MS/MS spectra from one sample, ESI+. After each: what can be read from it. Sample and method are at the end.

{"title": 1, "z": "1+", "precursor_mz": 537.5354, "msms": [[281.2947, 0.28, "C18H37N2+"], [282.2786, 1.00, "C18H36NO+"], [283.2823, 0.09], [299.3060, 0.24, "C18H39N2O+"], [537.5338, 0.03, "C34H69N2O2+ (precursor)"]]}
Annotation: Tentatively N-[2-(hexadecanoylamino)ethyl]hexadecanamide, CCCCCCCCCCCCCCCC(=O)NCCNC(=O)CCCCCCCCCCCCCCC or a related isomer (C34H68N2O2, [M+H]+). Class: Fatty Acyls. Elutes at 395 s.
Chance of each structure for C34H68N2O2 [M+H]+: 0.68 N-[2-(hexadecanoylamino)ethyl]hexadecanamide, CCCCCCCCCCCCCCCC(=O)NCCNC(=O)CCCCCCCCCCCCCCC; 0.32 none of these

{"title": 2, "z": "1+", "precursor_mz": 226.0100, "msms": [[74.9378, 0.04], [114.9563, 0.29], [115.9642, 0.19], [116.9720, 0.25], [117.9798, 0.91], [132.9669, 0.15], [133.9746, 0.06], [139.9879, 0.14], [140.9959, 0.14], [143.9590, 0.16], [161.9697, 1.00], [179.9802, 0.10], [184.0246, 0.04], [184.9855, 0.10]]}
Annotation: Reads as inorganic or metal-containing ion. Elutes at 395 s.

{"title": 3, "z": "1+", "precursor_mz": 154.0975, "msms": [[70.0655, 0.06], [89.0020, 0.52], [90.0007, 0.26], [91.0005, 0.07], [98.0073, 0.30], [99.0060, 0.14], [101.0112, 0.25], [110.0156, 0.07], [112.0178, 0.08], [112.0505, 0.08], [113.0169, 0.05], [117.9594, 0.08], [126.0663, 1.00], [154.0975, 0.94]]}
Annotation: Ion C7H12N3O+, likely [M+H]+ of C7H11N3O; structure open. Elutes at 396 s.

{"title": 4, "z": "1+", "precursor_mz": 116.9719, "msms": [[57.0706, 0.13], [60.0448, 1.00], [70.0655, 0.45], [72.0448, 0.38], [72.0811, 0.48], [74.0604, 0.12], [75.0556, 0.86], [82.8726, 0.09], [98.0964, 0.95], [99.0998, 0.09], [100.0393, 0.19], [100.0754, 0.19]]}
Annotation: No confident match or formula. Elutes at 396 s.

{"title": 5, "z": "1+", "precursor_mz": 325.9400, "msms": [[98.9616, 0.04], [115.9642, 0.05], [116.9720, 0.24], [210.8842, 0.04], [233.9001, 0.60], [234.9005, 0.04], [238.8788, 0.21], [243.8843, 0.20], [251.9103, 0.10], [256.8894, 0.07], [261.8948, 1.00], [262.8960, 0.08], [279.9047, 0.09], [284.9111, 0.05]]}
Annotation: Reads as inorganic or metal-containing ion. Elutes at 396 s.

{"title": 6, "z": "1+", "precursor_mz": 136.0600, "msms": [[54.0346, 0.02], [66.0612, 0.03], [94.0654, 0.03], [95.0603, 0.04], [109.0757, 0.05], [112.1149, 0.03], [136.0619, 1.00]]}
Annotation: Ion formula probably C4H10NO4+. This scan alone may not settle the call. Elutes at 397 s.

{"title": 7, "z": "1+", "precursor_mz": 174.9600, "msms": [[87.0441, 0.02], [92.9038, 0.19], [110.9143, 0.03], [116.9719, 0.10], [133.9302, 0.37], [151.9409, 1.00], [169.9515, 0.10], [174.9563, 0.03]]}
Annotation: Reads as inorganic or metal-containing ion. Elutes at 398 s.

{"title": 8, "z": "1+", "precursor_mz": 103.0502, "msms": [[58.0657, 0.03], [59.0609, 0.05, "C2H7N2+"], [60.0449, 1.00, "C2H6NO+"], [61.0401, 0.39], [62.9295, 0.03], [103.0501, 0.03, "C3H7N2O2+ (precursor)"]]}
Annotation: [M+H]+ of C3H6N2O2, probably Acetylurea, CC(=O)NC(N)=O. Elutes at 399 s.
Chance of each structure for C3H6N2O2 [M+H]+: 0.80 Acetylurea, CC(=O)NC(N)=O; 0.20 none of these

{"title": 9, "z": "1+", "precursor_mz": 565.5663, "msms": [[249.2725, 0.04], [268.9306, 0.04], [281.2945, 0.34, "C18H37N2+"], [282.2782, 1.00, "C18H36NO+"], [283.2827, 0.17], [288.2351, 0.04], [299.3049, 0.31, "C18H39N2O+"], [309.3264, 0.28, "C20H41N2+"], [310.3095, 1.00, "C20H40NO+"], [311.3131, 0.06], [327.3355, 0.25, "C20H43N2O+"], [565.5678, 0.07, "C36H73N2O2+ (precursor)"]]}
Annotation: Likely N-[2-(hexadecanoylamino)ethyl]octadecanamide, CCCCCCCCCCCCCCCCCC(=O)NCCNC(=O)CCCCCCCCCCCCCCC or a close isomer (C36H72N2O2, [M+H]+). Class: Fatty Acyls. Elutes at 399 s.
Chance of each structure for C36H72N2O2 [M+H]+: 0.73 N-[2-(hexadecanoylamino)ethyl]octadecanamide, CCCCCCCCCCCCCCCCCC(=O)NCCNC(=O)CCCCCCCCCCCCCCC; 0.27 none of these

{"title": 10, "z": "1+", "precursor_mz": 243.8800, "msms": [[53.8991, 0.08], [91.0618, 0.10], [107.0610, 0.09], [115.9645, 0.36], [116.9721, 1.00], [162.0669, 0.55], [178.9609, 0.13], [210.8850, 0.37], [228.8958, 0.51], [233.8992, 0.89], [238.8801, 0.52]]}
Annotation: Reads as inorganic or metal-containing ion. Elutes at 400 s.

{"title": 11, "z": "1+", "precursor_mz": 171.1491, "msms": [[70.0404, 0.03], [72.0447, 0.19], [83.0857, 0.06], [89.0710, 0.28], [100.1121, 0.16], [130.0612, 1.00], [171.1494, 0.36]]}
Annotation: Ion C9H19N2O+, likely [M+H]+ of C9H18N2O; structure open. Some main peaks are unassigned, so the spectrum may be mixed. Elutes at 400 s.

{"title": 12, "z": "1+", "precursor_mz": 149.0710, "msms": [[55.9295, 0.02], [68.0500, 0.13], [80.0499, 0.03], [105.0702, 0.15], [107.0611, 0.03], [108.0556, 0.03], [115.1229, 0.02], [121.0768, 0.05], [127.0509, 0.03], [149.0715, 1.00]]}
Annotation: Ion C8H9N2O+, likely [M+H]+ of C8H8N2O; structure open. Elutes at 401 s.

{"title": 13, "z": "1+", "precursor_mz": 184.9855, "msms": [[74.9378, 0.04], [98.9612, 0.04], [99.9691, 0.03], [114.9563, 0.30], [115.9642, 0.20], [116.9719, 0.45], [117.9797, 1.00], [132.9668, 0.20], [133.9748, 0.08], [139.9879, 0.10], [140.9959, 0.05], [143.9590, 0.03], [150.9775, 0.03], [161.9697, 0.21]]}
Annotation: Reads as inorganic or metal-containing ion. Elutes at 401 s.

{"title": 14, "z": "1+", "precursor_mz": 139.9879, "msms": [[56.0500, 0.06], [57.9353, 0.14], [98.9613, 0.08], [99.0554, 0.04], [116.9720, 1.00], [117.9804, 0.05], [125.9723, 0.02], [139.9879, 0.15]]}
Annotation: Reads as inorganic or metal-containing ion. Elutes at 402 s.

{"title": 15, "z": "1+", "precursor_mz": 114.0913, "msms": [[55.0548, 0.03, "C4H7+"], [58.0655, 0.06, "C3H8N+"], [69.0703, 0.03, "C5H9+"], [72.0447, 0.04, "C3H6NO+"], [72.0811, 0.10, "C4H10N+"], [74.0967, 0.03], [79.0544, 0.06, "C6H7+"], [86.0601, 0.03, "C4H8NO+"], [90.0007, 0.14], [91.0006, 0.09], [96.0806, 0.07, "C6H10N+"], [99.0061, 0.10], [100.0057, 0.08], [114.0914, 1.00, "C6H12NO+ (precursor)"]]}
Annotation: Ion C6H12NO+, likely [M+H]+ of C6H11NO; structure open. Elutes at 402 s.
Chance of each structure for C6H11NO [M+H]+: 0.10 Caprolactam, OC1=NCCCCC1; 0.07 3-iminohexan-2-one, CCCC(=N)C(C)=O; 0.83 none of these

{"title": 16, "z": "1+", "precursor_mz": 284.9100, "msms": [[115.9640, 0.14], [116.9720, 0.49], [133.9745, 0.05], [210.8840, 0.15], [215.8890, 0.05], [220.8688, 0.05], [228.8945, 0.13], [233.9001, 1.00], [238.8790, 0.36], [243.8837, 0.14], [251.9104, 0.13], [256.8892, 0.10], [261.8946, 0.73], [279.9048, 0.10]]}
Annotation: Reads as inorganic or metal-containing ion. Elutes at 403 s.

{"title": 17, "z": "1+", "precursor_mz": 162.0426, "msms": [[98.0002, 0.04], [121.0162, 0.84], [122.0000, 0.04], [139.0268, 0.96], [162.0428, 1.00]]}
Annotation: Probably not a sample metabolite as such: calcium adduct ion, CaC2H10N4O2+. Elutes at 404 s.

{"title": 18, "z": "1+", "precursor_mz": 537.5353, "msms": [[281.2950, 0.29, "C18H37N2+"], [282.2786, 1.00, "C18H36NO+"], [283.2840, 0.04], [299.3055, 0.24, "C18H39N2O+"], [310.3102, 0.02], [537.5372, 0.06, "C34H69N2O2+ (precursor)"]]}
Annotation: Tentatively N-[2-(hexadecanoylamino)ethyl]hexadecanamide, CCCCCCCCCCCCCCCC(=O)NCCNC(=O)CCCCCCCCCCCCCCC or a related isomer (C34H68N2O2, [M+H]+). Class: Fatty Acyls. Elutes at 405 s.
Chance of each structure for C34H68N2O2 [M+H]+: 0.68 N-[2-(hexadecanoylamino)ethyl]hexadecanamide, CCCCCCCCCCCCCCCC(=O)NCCNC(=O)CCCCCCCCCCCCCCC; 0.32 none of these

{"title": 19, "z": "1+", "precursor_mz": 204.0533, "msms": [[121.0157, 0.12, "C4H6KN2+"], [126.0551, 0.02], [138.0551, 0.09], [139.0266, 0.18, "C4H8KN2O+"], [144.0656, 0.03], [162.0429, 1.00, "C6H9KN3+"], [162.1030, 0.02], [163.0464, 0.02]]}
Annotation: Ion C8H11KN3O+, likely [M+K]+ of C8H11N3O; structure open. This ion alone may not settle the call. Elutes at 405 s.

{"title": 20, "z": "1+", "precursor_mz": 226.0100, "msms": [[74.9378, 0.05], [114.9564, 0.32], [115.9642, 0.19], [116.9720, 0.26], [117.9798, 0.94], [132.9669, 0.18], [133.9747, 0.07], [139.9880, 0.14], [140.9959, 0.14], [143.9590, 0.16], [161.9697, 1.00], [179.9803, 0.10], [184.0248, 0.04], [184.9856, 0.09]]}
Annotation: Reads as inorganic or metal-containing ion. Elutes at 405 s.

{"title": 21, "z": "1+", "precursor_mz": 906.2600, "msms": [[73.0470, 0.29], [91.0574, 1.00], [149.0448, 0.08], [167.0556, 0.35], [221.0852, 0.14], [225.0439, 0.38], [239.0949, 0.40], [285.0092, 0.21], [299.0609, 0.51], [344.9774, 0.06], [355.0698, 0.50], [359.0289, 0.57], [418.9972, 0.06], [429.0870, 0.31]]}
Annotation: Reads as siloxane background ion. Elutes at 405 s.

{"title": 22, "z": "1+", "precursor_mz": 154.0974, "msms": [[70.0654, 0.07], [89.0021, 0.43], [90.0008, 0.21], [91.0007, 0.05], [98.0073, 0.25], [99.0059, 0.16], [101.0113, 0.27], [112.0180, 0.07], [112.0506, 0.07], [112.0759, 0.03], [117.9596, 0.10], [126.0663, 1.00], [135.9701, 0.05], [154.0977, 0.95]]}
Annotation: Ion C7H12N3O+, likely [M+H]+ of C7H11N3O; structure open. Elutes at 406 s.

{"title": 23, "z": "1+", "precursor_mz": 199.1804, "msms": [[56.9038, 0.04], [60.0448, 0.05, "C2H6NO+"], [74.0967, 1.00, "C4H12N+"], [100.0758, 0.24, "C5H10NO+"], [111.0920, 0.07, "C6H11N2+"], [117.9595, 0.06], [118.0982, 0.05], [129.1565, 0.04], [132.9905, 0.07], [139.0867, 0.20], [158.1544, 0.09, "C9H20NO+"], [182.1160, 0.04], [199.1808, 0.28, "C11H23N2O+ (precursor)"]]}
Annotation: Ion C11H23N2O+, likely [M+H]+ of C11H22N2O; structure open. Elutes at 406 s.
Chance of each structure for C11H22N2O [M+H]+: 0.36 3-cyclohexyl-1,1-diethylurea, CCN(CC)C(=O)NC1CCCCC1; 0.64 none of these

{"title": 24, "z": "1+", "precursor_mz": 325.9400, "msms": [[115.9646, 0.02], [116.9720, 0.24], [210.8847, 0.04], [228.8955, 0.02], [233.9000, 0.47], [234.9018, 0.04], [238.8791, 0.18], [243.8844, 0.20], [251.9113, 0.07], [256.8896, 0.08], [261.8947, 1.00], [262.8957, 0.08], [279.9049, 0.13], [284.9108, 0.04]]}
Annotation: Reads as inorganic or metal-containing ion. Elutes at 406 s.

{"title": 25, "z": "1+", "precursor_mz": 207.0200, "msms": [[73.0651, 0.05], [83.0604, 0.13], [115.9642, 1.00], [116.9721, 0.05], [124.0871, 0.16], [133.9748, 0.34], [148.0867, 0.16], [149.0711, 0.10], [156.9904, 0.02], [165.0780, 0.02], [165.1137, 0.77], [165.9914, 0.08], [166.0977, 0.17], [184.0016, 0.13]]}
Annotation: Unknown. Elutes at 407 s.

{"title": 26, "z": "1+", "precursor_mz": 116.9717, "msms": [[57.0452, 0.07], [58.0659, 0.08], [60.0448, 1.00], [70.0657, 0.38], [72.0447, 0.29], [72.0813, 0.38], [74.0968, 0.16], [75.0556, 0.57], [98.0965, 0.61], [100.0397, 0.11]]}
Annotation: No confident match or formula. Elutes at 407 s.

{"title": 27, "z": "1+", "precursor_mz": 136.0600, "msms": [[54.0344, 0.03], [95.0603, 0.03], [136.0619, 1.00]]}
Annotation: Ion formula probably C4H10NO4+. This scan alone may not settle the call. Elutes at 408 s.

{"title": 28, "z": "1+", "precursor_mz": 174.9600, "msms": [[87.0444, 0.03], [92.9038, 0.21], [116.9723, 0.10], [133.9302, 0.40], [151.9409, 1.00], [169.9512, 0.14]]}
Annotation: Reads as inorganic or metal-containing ion. Elutes at 408 s.

{"title": 29, "z": "1+", "precursor_mz": 593.5984, "msms": [[309.3260, 0.27, "C20H41N2+"], [310.3098, 1.00, "C20H40NO+"], [311.3129, 0.07], [327.3371, 0.17, "C20H43N2O+"], [593.6022, 0.05, "C38H77N2O2+ (precursor)"]]}
Annotation: Likely CCCCCCCCCCCCCCCCCC(=O)NCCNC(=O)CCCCCCCCCCCCCCCCC or a close isomer (C38H76N2O2, [M+H]+). Class: Fatty Acyls. Elutes at 409 s.
Chance of each structure for C38H76N2O2 [M+H]+: 0.75 CCCCCCCCCCCCCCCCCC(=O)NCCNC(=O)CCCCCCCCCCCCCCCCC; 0.25 none of these

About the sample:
Acquired on: Q Exactive
Run type: blank
Method: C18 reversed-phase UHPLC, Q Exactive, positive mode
Dataset: EMP 500 Metabolomics
Keywords: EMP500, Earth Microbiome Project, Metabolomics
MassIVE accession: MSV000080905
